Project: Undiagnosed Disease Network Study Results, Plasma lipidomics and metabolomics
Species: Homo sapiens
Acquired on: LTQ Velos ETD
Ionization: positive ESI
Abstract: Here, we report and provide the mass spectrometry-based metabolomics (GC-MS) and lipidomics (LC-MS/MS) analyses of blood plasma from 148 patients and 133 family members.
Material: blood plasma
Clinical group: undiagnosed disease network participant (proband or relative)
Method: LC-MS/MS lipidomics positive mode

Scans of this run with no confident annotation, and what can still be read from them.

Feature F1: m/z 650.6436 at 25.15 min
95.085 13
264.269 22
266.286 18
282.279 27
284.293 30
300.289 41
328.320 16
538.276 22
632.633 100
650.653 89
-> Precursor loses H2O to 632.633. Ranked ion formulas (unconfirmed): C42H84NO3+ (score 0.95, explains 53%). If right, neutral C42H83NO3, [M+H]+. Under C42H84NO3+: fragment formulas: 632.633 C42H82NO2+, 328.320 C20H42NO2+, 300.289 C18H38NO2+, 284.293 C18H38NO+, 282.279 C18H36NO+, 264.269 C18H34N+, 95.085 C7H11+. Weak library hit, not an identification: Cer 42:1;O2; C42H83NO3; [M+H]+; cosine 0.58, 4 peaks.

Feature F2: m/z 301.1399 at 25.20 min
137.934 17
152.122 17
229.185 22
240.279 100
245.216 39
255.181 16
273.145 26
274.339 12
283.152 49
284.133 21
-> Ion formula probably C16H22NaO4+. A better scan would help confirm this.

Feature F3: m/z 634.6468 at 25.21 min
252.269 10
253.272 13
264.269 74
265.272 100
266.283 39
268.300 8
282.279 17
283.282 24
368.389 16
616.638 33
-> Ion formula probably C42H84NO2+.

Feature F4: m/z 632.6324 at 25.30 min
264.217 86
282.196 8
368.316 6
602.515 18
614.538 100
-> Composition C42H82NO2+; not identified further. A better scan would help confirm this. Some main peaks are unassigned, so the spectrum may be mixed.

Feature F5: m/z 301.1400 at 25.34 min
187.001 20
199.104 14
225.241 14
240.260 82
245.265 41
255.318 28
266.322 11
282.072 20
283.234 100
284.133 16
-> Ion formula probably C16H22NaO4+. A better scan would help confirm this.

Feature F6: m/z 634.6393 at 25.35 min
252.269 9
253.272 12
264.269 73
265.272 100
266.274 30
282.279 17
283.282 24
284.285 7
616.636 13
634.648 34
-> Ion formula probably C42H82NO2+. What was isolated is the M+2 isotope of that ion.

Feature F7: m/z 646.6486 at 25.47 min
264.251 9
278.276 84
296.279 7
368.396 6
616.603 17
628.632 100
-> Composition C43H84NO2+; not identified further. A better scan would help confirm this.

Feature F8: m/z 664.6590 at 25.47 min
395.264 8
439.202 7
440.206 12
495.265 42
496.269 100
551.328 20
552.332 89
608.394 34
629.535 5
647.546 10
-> Ion formula probably C43H86NO3+. Some main peaks are unassigned, so the spectrum may be mixed.

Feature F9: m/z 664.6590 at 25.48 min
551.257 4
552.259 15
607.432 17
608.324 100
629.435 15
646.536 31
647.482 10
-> Ion formula probably C43H86NO3+. Some main peaks are unassigned, so the spectrum may be mixed.

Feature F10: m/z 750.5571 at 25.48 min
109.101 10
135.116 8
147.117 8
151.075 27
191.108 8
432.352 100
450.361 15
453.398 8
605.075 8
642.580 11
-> By mass alone: 147.117 C11H15+, 109.101 C8H13+. No formula scored well. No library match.

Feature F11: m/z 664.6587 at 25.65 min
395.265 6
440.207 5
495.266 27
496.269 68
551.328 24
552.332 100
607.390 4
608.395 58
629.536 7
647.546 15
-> Ion formula probably C43H86NO3+. Some main peaks are unassigned, so the spectrum may be mixed.

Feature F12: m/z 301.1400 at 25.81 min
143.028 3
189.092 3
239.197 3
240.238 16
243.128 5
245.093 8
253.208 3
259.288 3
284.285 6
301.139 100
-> Ion formula probably C16H22NaO4+.

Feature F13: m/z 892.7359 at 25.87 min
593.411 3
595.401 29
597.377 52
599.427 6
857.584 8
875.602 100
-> Ion formula probably C57H98NO6+. Some main peaks are unassigned, so the spectrum may be mixed.

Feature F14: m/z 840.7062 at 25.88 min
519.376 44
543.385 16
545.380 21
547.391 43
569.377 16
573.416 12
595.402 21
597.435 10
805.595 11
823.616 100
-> Ion formula probably C53H94NO6+. Some main peaks are unassigned, so the spectrum may be mixed.

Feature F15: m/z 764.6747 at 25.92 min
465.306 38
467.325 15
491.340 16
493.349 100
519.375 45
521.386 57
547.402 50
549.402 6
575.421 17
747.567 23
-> Composition C47H90NO6+; not identified further. A better scan would help confirm this. Some main peaks are unassigned, so the spectrum may be mixed.

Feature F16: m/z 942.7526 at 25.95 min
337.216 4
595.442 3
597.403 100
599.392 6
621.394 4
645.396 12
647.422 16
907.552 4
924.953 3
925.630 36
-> Ion formula probably C61H100NO6+.
Peak formulas, by exact mass: m/z 597.403 C36H55NO6+•

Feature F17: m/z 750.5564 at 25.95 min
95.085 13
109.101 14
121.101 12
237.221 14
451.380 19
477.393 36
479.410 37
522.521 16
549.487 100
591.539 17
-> By mass alone: 121.101 C9H13+, 109.101 C8H13+, 95.085 C7H11+. No formula scored well. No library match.

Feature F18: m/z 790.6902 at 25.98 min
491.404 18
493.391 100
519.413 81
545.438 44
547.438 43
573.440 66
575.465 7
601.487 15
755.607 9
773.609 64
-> Ion formula probably C49H92NO6+. A better scan would help confirm this. Some main peaks are unassigned, so the spectrum may be mixed.

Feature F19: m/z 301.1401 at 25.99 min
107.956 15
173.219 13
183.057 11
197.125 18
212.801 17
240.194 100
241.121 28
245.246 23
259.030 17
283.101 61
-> Ion formula probably C16H22NaO4+.

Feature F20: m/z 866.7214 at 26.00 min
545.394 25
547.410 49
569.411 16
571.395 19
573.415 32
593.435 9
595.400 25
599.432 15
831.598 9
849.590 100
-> Ion formula probably C55H96NO6+. Some main peaks are unassigned, so the spectrum may be mixed.

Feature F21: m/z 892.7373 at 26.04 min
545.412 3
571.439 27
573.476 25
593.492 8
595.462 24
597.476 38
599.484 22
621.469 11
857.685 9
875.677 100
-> Composition C57H98NO6+; not identified further. A better scan would help confirm this.

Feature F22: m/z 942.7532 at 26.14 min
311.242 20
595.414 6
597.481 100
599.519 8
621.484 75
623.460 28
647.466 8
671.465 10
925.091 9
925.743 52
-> Ion formula probably C61H100NO6+.

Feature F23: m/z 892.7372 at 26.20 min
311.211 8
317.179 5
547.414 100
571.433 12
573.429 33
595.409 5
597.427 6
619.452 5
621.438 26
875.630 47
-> Ion formula probably C57H98NO6+.
Peak formulas, by exact mass: m/z 547.414 C37H55O3+; m/z 621.438 C39H59NO5+•

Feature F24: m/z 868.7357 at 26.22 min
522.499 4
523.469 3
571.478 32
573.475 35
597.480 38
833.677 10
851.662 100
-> Composition C55H98NO6+; not identified further.

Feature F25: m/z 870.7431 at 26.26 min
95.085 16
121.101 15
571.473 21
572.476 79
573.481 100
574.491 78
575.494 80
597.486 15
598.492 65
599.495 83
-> Ion formula probably C55H98NO6+. What was isolated is the M+2 isotope of that ion.

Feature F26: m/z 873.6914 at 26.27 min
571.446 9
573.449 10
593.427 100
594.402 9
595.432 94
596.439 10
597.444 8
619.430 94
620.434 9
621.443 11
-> Composition C55H94NaO6+; not identified further. A better scan would help confirm this.

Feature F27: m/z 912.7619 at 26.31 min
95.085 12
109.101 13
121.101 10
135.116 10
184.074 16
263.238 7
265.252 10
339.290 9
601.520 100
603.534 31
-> Ion formula probably C57H102NO7+.
Peak formulas, by exact mass: m/z 95.085 C7H11+; m/z 109.101 C8H13+; m/z 121.101 C9H13+; m/z 135.116 C10H15+; m/z 184.074 C9H12O4+•; m/z 263.238 C18H31O+; m/z 265.252 C18H33O+; m/z 339.290 C21H39O3+; m/z 601.520 C39H69O4+; m/z 603.534 C39H71O4+

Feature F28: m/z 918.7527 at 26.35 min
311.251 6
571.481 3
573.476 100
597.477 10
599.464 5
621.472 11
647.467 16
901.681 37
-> Composition C59H100NO6+; not identified further. Class: Glycerolipids. A better scan would help confirm this.
Peak formulas, by exact mass: m/z 573.476 C36H63NO4+•; m/z 597.477 C38H63NO4+•; m/z 599.464 C38H63O5+; m/z 647.467 C42H63O5+

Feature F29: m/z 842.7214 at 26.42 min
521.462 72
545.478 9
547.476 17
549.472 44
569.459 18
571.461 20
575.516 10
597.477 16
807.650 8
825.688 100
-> Composition C53H96NO6+; not identified further.

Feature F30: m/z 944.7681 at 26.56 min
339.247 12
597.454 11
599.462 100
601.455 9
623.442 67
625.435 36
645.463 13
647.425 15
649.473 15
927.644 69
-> Composition C61H102NO6+; not identified further. A better scan would help confirm this.
